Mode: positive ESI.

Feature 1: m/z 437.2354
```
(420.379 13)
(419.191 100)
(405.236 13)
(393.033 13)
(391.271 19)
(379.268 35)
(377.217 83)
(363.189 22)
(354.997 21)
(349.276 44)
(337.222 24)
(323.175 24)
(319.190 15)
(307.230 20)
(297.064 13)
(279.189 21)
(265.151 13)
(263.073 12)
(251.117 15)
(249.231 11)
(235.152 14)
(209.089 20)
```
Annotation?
Ion formula probably C18H38NaO10+. This ion alone may not settle the call. RT 171 s.

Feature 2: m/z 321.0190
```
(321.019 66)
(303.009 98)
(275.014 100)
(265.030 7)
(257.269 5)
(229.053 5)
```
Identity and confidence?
[M+H]+ of C15H10Cl2N2O2, probably lorazepam, O=C1Nc2ccc(Cl)cc2C(c2ccccc2Cl)=NC1O. Likely class: Benzodiazepines. Confidence 0.74. RT 197 s.
Candidates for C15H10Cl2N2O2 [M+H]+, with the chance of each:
  lorazepam, O=C1Nc2ccc(Cl)cc2C(c2ccccc2Cl)=NC1O, p=0.74
  3,7-dichloro-4-hydroxy-5-phenyl-3H-1,4-benzodiazepin-2-one, O=C1N=c2ccc(Cl)cc2=C(c2ccccc2)N(O)C1Cl, p=0.08
  O=C1Cc2ccc(Cl)nc2C(c2ccccc2Cl)=NC1O, p=0.05
  O=C1C(O)N=C(c2ccccc2Cl)c2ccccc2N1Cl, p=0.03
  something else, p=0.10
Peak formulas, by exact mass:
  229.053 C13H10ClN2+
  265.030 C13H11Cl2N2+
  275.014 C14H9Cl2N2+
  303.009 C15H9Cl2N2O+
  321.019 C15H11Cl2N2O2+ precursor

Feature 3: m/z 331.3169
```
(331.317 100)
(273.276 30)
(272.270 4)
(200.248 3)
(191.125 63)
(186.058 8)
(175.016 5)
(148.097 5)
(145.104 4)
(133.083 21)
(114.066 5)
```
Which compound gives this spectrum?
Fragments with one fitting formula: 114.066 C4H8N3O+. RT 221 s.

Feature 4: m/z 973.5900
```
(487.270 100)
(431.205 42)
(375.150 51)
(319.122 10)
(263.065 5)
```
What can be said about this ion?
Ion formula probably C58H87O8P2+. This scan alone may not settle the call. RT 361 s.

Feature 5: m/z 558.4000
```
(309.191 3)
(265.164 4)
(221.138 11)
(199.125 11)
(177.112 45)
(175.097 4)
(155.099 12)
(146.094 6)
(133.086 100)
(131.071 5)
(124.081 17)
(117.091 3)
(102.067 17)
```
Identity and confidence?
Candidate ion formulas, none certain: C30H56NO8+, score 0.52. Under C30H56NO8+: peaks explained: 175.097 C8H15O4+, 131.071 C6H11O3+. RT 401 s.

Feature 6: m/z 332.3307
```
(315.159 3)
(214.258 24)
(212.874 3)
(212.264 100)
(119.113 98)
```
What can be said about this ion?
The ion is C23H42N+. This scan alone may not settle the call. RT 409 s.

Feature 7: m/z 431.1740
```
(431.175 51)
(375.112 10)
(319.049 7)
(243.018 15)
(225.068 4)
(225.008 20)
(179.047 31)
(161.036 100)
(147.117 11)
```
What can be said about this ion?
Ion formula probably C20H33O6P2+. Confidence 0.52. RT 594 s.
Candidates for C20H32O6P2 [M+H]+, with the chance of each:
  COP1OCC2(CO1)COP(Oc1ccc(C(C)(C)C)cc1C(C)(C)C)OC2 (in silico), p=0.18
  something else, p=0.82
Peak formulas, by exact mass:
  147.117 C11H15+
  161.036 C6H10O3P+
  225.008 C6H11O5P2+
  225.068 C11H14O3P+
  243.018 C6H13O6P2+
  319.049 C12H17O6P2+
  375.112 C16H25O6P2+
  431.175 C20H33O6P2+ precursor

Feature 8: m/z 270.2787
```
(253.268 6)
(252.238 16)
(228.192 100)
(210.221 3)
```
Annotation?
Ion formula probably C17H36NO+. This scan alone may not settle the call. RT 616 s.

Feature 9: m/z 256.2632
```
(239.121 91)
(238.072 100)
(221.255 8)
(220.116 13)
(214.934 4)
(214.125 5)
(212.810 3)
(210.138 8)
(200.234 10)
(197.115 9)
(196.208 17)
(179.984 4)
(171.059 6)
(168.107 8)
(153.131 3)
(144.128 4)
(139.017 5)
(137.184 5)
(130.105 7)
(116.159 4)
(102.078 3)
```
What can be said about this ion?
Ion formula probably C16H34NO+. RT 679 s.

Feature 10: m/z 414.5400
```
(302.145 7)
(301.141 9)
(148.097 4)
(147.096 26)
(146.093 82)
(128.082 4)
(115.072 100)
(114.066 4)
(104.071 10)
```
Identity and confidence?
Fragments with one fitting formula: 146.093 C5H12N3O2+, 104.071 C4H10NO2+. RT 718 s.

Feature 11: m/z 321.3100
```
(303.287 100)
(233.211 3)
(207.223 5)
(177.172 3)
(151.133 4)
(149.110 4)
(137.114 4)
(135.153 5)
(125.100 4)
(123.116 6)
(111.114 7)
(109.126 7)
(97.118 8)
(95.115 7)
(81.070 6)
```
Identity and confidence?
Fragments with one fitting formula: 81.070 C6H9+. RT 828 s.

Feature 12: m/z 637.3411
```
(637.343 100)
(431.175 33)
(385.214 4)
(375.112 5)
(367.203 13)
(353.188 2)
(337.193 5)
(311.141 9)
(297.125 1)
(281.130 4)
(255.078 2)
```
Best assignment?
Candidate ion formulas, none certain: C34H55O7P2+, score 0.70. Top candidate: [M+H]+ of C34H54O7P2. Under C34H55O7P2+: assigned ions: 431.175 C20H33O6P2+, 375.112 C16H25O6P2+, 367.203 C20H32O4P+, 353.188 C19H30O4P+, 337.193 C19H30O3P+, 311.141 C16H24O4P+, 281.130 C15H22O3P+, 255.078 C12H16O4P+. RT 935 s.

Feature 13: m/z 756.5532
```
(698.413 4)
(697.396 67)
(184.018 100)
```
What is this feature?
Ion formula probably C42H79NO8P+. This scan alone may not settle the call. Some main peaks are unassigned, so the spectrum may be mixed. RT 1040 s.

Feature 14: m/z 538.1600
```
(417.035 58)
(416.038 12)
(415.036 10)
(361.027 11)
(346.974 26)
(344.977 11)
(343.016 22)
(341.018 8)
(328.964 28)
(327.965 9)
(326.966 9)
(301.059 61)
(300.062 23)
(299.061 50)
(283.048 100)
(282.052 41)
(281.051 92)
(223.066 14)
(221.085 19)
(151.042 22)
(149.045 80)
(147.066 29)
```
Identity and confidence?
Fragments with one fitting formula: 149.045 C5H9O5+, 147.066 C6H11O4+. RT 1116 s.

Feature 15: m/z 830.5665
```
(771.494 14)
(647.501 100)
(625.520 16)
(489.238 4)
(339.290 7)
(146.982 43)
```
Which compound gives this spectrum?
Likely formula C46H82NO8P ([M+Na]+, ion C46H82NNaO8P+). Likely class: Glycerophospholipids. Confidence 0.78. RT 1128 s.
Peak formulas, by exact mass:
  146.982 C2H5NaO4P+
  339.290 C21H39O3+
  489.238 C25H39NaO6P+
  625.520 C41H69O4+
  771.494 C43H73NaO8P+

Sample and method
Acquired on: LTQ Velos ETD
Method: lipidomics LC-MS/MS positive mode
Run type: pooled QC
Project: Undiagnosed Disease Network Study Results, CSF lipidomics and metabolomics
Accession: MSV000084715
